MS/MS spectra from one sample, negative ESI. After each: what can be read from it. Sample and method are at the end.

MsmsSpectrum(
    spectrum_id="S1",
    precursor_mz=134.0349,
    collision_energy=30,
    ms2=[(65.013, 24, "C3HN2- loss of C3H3NO"), (65.997, 73, "C3NO- loss of C3H4N2"), (66.912, 14), (79.030, 13, "C4H3N2- loss of C2HNO"), (92.024, 22, "C4H2N3- loss of C2H2O"), (107.024, 100, "C5H3N2O- loss of HCN"), (107.035, 15), (134.036, 18, "C6H4N3O- (precursor)")]
)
C6H4N3O-; most likely C6H5N3O as [M-H]-. No structure assigned. Eluted at 1.0 min.
Ranked candidates for C6H5N3O [M-H]-: 1H-pyrrolo[3,4-c]oxazin-3-imine, N=c1cc2cncc-2[nH]o1, p=0.07 | cyclopenta[c][1,2,5]oxadiazol-3-ylmethanimine, N=Cn1onc2cccc1-2, p=0.07 | 1H-pyrrolo[3,2-c]oxazin-3-imine, N=c1cc2nccc-2[nH]o1, p=0.05 | pyrrolo[3,2-c][1,2]oxazol-1-ylmethanimine, N=Cn1occ2nccc1-2, p=0.03 | none of these, p=0.78

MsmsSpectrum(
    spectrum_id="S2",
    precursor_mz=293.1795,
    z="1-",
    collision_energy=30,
    ms2=[(96.959, 23, "HO4S- loss of C14H28"), (131.897, 1), (193.159, 2, "C13H21O- loss of CH8O3S"), (221.155, 1, "C11H25O2S- loss of C3H4O2"), (236.105, 1), (249.186, 1), (293.179, 100, "C14H29O4S- (precursor)")]
)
C14H29O4S-; most likely C14H30O4S as [M-H]-. No structure assigned. Eluted at 1.0 min.
Ranked candidates for C14H30O4S [M-H]-: Myristyl sulfate, CCCCCCCCCCCCCCOS(=O)(=O)O, p=0.30 | sodium-tetradecyl-sulfate, CCCCC(CC)CCC(CC(C)C)OS(=O)(=O)O, p=0.11 | none of these, p=0.59

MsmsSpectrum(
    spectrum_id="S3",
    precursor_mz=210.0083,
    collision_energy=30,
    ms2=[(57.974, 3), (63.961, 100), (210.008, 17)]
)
Tentative composition C5H8NO6S-. This scan alone may not settle the call. Eluted at 1.0 min.

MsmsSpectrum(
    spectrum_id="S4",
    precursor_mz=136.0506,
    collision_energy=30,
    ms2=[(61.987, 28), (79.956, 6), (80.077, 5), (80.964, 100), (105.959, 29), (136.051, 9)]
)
Tentative composition C6H6N3O-. The spectrum may be mixed. Eluted at 1.0 min.

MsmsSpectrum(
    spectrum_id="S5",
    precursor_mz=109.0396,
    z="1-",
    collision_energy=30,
    ms2=[(50.002, 7, "C3N- loss of C2H5NO"), (58.029, 10), (67.029, 100, "C3H3N2- loss of C2H2O"), (68.013, 5, "C3H2NO- loss of C2H3N"), (82.029, 23, "C4H4NO- loss of HCN"), (109.040, 38, "C5H5N2O- (precursor)")]
)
C5H5N2O-; most likely C5H6N2O as [M-H]-. No structure assigned. This scan alone may not settle the call. Eluted at 1.0 min.
Ranked candidates for C5H6N2O [M-H]-: N-[(Z)-2-cyanoethenyl]acetamide, CC(=O)NC=CC#N, p=0.45 | N-(1-cyanoethenyl)acetamide, C=C(C#N)NC(C)=O, p=0.11 | 1-Acetylimidazole, CC(=O)n1ccnc1, p=0.03 | none of these, p=0.41

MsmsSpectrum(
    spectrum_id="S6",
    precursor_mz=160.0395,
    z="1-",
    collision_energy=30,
    ms2=[(132.044, 16, "C8H6NO- loss of CO"), (158.024, 3), (160.039, 100, "C9H6NO2- (precursor)")]
)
C9H6NO2-; most likely C9H7NO2 as [M-H]-. No structure assigned. This scan alone may not settle the call. Eluted at 1.0 min.

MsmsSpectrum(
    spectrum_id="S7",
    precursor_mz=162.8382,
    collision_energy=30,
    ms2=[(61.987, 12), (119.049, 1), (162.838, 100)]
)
Likely inorganic or metal-containing ion. This scan alone may not settle the call. Eluted at 1.0 min.

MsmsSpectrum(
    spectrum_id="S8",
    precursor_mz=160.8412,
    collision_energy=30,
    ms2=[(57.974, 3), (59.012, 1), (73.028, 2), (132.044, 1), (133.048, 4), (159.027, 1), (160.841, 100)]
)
Likely inorganic or metal-containing ion. This scan alone may not settle the call. Eluted at 1.0 min.

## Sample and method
Organism or sample type: Arabidopsis thaliana
Acquired on: Thermo Q Exactive HF hybrid Orbitrap
Preparation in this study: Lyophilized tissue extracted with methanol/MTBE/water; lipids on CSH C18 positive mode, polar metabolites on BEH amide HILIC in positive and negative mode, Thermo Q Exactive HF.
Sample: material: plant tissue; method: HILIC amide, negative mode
Project: Arabidopsis Nit1 knockout metabolomics
Repository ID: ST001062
